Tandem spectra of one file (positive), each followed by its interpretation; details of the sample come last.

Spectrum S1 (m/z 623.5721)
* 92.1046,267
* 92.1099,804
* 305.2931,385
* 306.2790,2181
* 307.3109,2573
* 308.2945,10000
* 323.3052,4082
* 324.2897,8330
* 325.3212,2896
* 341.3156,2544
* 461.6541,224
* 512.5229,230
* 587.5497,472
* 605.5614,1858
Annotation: C38H75N2O4+; most likely C38H74N2O4 as [M+H]+. No structure assigned. It comes off at 10.9 min.

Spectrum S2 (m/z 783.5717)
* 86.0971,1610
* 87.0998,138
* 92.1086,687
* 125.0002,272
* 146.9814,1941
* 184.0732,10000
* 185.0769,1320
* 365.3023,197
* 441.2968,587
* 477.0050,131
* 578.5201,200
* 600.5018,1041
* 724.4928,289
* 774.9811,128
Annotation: Best ion formula, uncertain: C42H82NNaO8P+. The selected precursor is its M+1 isotope peak. It comes off at 10.9 min.

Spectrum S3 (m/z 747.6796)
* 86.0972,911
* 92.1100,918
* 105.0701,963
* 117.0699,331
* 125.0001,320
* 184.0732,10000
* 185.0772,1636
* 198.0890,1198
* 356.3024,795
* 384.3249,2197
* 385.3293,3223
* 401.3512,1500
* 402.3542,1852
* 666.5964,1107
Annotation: By mass alone: 105.0701 C8H9+, 86.0972 C5H12N+. No confident formula. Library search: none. It comes off at 11.0 min.

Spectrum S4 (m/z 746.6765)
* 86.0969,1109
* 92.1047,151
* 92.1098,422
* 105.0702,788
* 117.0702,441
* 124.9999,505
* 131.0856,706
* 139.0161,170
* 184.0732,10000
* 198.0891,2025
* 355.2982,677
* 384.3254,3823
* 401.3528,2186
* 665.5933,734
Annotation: By mass alone: 131.0856 C10H11+, 105.0702 C8H9+, 86.0969 C5H12N+. No confident formula. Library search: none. It comes off at 11.3 min.

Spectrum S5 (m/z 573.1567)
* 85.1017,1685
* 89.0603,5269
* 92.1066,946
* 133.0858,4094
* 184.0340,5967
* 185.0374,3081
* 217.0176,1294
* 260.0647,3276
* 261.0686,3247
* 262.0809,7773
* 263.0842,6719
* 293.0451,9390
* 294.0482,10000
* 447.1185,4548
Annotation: By mass alone: 89.0603 C4H9O2+, 85.1017 C6H13+. Possible markers: 89.0603 (polyethylene glycol unit). No confident formula. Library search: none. It comes off at 11.3 min.

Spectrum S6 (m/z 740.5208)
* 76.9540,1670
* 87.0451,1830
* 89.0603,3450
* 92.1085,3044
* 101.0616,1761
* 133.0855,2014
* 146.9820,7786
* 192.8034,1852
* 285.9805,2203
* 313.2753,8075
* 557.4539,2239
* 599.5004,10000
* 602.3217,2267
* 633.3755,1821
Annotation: Best ion formula, uncertain: C41H75NO8P+. A better scan would help confirm this. It comes off at 11.4 min.

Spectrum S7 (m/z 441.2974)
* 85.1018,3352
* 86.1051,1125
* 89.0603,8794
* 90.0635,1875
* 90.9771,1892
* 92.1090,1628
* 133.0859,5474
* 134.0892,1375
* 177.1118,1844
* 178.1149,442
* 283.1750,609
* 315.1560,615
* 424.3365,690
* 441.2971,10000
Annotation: [M+Na]+ of C26H42O4; a weak lead is Diisononyl phthalate, CC(C)CCCCCCOC(=O)c1ccccc1C(=O)OCCCCCCC(C)C or something close to it. It comes off at 11.7 min.
Possible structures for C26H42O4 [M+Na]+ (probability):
Diisononyl phthalate, CC(C)CCCCCCOC(=O)c1ccccc1C(=O)OCCCCCCC(C)C (0.12)
not listed (0.88)
Peak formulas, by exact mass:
85.1018 = C6H13+
441.2971 = precursor

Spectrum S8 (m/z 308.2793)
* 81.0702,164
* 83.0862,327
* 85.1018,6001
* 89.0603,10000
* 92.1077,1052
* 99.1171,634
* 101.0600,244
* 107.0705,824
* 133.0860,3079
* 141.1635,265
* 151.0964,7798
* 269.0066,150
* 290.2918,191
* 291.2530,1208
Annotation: [M+NH4]+ of C16H34O4; a weak lead is 2-[2-(2-decoxyethoxy)ethoxy]ethanol, CCCCCCCCCCOCCOCCOCCO or something close to it. Likely class: Organooxygen compounds. It comes off at 11.7 min.
Possible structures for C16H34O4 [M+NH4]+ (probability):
2-[2-(2-decoxyethoxy)ethoxy]ethanol, CCCCCCCCCCOCCOCCOCCO (0.44)
2-[2-[2-(8-methylnonoxy)ethoxy]ethoxy]ethanol, CC(C)CCCCCCCOCCOCCOCCO (0.11)
not listed (0.45)
Peak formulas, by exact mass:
85.1018 = C6H13+
99.1171 = C7H15+
107.0705 = C4H11O3+
151.0964 = C6H15O4+ (C10H23N lost)

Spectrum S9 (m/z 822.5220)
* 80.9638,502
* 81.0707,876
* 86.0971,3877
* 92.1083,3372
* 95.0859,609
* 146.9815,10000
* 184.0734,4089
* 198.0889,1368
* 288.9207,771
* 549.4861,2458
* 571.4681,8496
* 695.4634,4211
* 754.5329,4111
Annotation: By mass alone: 95.0859 C7H11+, 86.0971 C5H12N+. No confident formula. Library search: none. It comes off at 11.7 min.

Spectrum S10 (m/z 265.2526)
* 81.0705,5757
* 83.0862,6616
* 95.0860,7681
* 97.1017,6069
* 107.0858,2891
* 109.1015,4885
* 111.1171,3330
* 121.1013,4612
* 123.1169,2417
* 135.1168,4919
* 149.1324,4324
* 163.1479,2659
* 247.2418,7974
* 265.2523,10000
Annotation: Composition C18H33O+; not identified further. Likely class: Fatty Acyls. It comes off at 11.7 min.
Peak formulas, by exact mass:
81.0705 = C6H9+ (C12H24O lost)
83.0862 = C6H11+ (C12H22O lost)
95.0860 = C7H11+ (C11H22O lost)
97.1017 = C7H13+ (C11H20O lost)
107.0858 = C8H11+ (C10H22O lost)
109.1015 = C8H13+ (C10H20O lost)
111.1171 = C8H15+ (C10H18O lost)
121.1013 = C9H13+ (C9H20O lost)
123.1169 = C9H15+ (C9H18O lost)
135.1168 = C10H15+ (C8H18O lost)
149.1324 = C11H17+ (C7H16O lost)
163.1479 = C12H19+ (C6H14O lost)
265.2523 = precursor

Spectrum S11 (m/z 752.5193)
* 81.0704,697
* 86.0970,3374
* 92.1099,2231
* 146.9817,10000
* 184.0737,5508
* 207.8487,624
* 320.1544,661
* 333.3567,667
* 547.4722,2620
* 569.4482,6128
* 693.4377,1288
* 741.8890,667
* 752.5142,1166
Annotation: C40H76NNaO8P+; most likely C40H76NO8P as [M+Na]+. No structure assigned. It comes off at 12.4 min.
Peak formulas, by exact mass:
81.0704 = C6H9+
86.0970 = C5H12N+
146.9817 = C2H5NaO4P+
547.4722 = C33H64NaO4+
752.5142 = precursor

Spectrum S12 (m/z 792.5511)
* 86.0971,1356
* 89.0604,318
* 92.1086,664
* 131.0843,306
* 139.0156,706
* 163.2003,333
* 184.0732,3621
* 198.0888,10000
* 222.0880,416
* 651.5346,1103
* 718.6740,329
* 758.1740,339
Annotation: Best ion formula, uncertain: C43H80NNaO8P+. It comes off at 12.4 min.
Peak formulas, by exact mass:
86.0971 = C5H12N+
222.0880 = C6H18NNaO4P+
651.5346 = C41H72NaO4+ (C2H8NO4P lost)

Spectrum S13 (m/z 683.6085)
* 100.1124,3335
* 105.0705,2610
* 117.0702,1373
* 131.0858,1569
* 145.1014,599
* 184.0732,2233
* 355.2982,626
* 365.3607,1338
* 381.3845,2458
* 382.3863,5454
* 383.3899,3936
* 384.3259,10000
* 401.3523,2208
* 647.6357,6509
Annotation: Neutral losses: HCl to 647.6357. By mass alone: 145.1014 C11H13+, 131.0858 C10H11+, 117.0702 C9H9+, 105.0705 C8H9+, 100.1124 C6H14N+. No confident formula. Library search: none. It comes off at 12.4 min.

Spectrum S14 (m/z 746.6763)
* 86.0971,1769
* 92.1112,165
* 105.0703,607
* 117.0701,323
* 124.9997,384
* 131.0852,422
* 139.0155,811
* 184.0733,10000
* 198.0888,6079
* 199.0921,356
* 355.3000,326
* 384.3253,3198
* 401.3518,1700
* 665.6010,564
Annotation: By mass alone: 105.0703 C8H9+, 86.0971 C5H12N+. No confident formula. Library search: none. It comes off at 12.5 min.

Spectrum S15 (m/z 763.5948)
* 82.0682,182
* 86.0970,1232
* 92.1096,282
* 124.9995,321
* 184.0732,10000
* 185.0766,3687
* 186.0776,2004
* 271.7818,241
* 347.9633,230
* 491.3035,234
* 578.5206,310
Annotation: Best ion formula, uncertain: C41H84N2O8P+. It comes off at 12.9 min.
Peak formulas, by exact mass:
86.0970 = C5H12N+
184.0732 = C5H15NO4P+

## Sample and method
Organism: Homo sapiens
Mass spectrometer: Exactive (Thermo Scientific)
Preparation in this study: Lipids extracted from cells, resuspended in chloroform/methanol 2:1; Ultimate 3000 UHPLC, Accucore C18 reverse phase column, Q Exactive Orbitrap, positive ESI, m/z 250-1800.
Treatment: untreated control
Extract: chloroform/methanol
Strain: HepG2
Material: hepatoma cells
Title: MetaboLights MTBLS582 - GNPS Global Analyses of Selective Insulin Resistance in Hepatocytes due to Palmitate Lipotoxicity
